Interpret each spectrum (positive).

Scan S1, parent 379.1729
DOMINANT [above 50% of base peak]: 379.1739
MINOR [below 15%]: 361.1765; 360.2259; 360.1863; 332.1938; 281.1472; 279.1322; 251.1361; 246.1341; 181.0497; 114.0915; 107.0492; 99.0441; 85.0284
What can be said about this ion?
The ion is C15H32KO8+. This ion alone may not settle the call. Elutes at 168 s.

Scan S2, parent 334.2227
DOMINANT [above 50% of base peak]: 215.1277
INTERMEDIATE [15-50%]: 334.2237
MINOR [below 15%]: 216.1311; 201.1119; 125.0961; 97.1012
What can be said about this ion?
Likely formula C16H28O6 ([M+NH4]+, ion C16H32NO6+). This ion alone may not settle the call. (p = 0.75). Elutes at 169 s.
Peak assignments: m/z 334.2237 C16H32NO6+ precursor | m/z 215.1277 C11H19O4+ loss of C5H13NO2 | m/z 125.0961 C8H13O+

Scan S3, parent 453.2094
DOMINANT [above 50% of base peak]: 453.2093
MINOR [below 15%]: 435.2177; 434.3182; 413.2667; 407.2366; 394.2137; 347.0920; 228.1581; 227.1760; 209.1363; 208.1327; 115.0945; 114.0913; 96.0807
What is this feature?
The ion is C18H38KO10+. This ion alone may not settle the call. Elutes at 170 s.

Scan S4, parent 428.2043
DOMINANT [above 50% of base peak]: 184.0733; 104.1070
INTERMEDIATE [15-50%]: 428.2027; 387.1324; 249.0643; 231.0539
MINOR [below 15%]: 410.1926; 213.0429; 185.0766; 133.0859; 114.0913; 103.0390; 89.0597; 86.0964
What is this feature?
Probably LPC 9:1;O2, C17H34NO9P, as [M+H]+. (p = 0.87). Elutes at 171 s.
Peak assignments: m/z 428.2027 C17H35NO9P+ precursor | m/z 410.1926 C17H33NO8P+ loss of H2O | m/z 184.0733 C5H15NO4P+ | m/z 133.0859 C6H13O3+ | m/z 104.1070 C5H14NO+ | m/z 103.0390 C4H7O3+ | m/z 89.0597 C4H9O2+ | m/z 86.0964 C5H12N+

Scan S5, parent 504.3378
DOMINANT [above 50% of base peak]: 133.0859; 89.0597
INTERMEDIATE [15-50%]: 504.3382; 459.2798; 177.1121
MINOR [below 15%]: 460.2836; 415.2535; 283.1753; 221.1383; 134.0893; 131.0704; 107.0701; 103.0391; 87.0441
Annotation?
[M+NH4]+ of C22H46O11; best candidate, uncertain: CCOCCOCCOCCOCCOCCOCCOCCOCCOCCOCCO. Class: Organooxygen compounds. (p = 0.64). Elutes at 171 s.
Peak assignments: m/z 504.3382 C22H50NO11+ precursor | m/z 459.2798 C20H43O11+ loss of C2H7N | m/z 221.1383 C10H21O5+ | m/z 177.1121 C8H17O4+ | m/z 133.0859 C6H13O3+ | m/z 89.0597 C4H9O2+ | m/z 87.0441 C4H7O2+
Possible structures for C22H46O11 [M+NH4]+ (probability): CCOCCOCCOCCOCCOCCOCCOCCOCCOCCOCCO: 64% | OCCOCCOCCOCCOCCCCOCCOCCOCCOCCOCCO: 3% | not listed: 33%

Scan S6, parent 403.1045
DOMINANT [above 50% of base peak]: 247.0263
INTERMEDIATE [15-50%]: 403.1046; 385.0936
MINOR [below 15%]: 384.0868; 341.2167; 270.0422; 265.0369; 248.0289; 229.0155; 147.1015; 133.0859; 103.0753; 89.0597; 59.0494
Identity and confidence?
Likely iron adduct ion: FeC16H27O8+. (p = 0.64). Elutes at 173 s.

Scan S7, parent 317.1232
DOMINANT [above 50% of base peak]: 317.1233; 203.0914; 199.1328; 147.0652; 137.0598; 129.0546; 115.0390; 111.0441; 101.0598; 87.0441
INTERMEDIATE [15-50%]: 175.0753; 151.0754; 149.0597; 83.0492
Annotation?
Tentative composition C14H21O8+. (p = 0.89). Elutes at 177 s.
Peak assignments: m/z 317.1233 C14H21O8+ precursor | m/z 203.0914 C9H15O5+ loss of C5H6O3 | m/z 199.1328 C11H19O3+ loss of C3H2O5 | m/z 175.0753 C11H11O2+ loss of C3H10O6 | m/z 151.0754 C9H11O2+ loss of C5H10O6 | m/z 149.0597 C9H9O2+ loss of C5H12O6 | m/z 147.0652 C6H11O4+ loss of C8H10O4 | m/z 137.0598 C8H9O2+ loss of C6H12O6 | m/z 129.0546 C6H9O3+ loss of C8H12O5 | m/z 115.0390 C5H7O3+ | m/z 111.0441 C6H7O2+ | m/z 101.0598 C5H9O2+ | m/z 87.0441 C4H7O2+ | m/z 83.0492 C5H7O+

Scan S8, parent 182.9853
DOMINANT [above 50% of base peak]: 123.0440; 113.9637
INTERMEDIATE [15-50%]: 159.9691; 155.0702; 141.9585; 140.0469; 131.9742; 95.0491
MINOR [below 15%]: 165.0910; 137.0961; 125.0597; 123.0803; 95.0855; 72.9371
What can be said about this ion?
Likely iron adduct ion: FeC5H7N2O2+. A better scan would help confirm this. (p = 0.86). Elutes at 177 s.

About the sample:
Source given for the study: built environment
Instrument: Q Exactive
Method: C18 positive ESI Q Exactive Plus
Surface location: couch_Rarmrest
Material: cloth surface swab
Setting: office building
Extract: 50% ethanol
Study: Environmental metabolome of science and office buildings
Keywords: built environment
Accession: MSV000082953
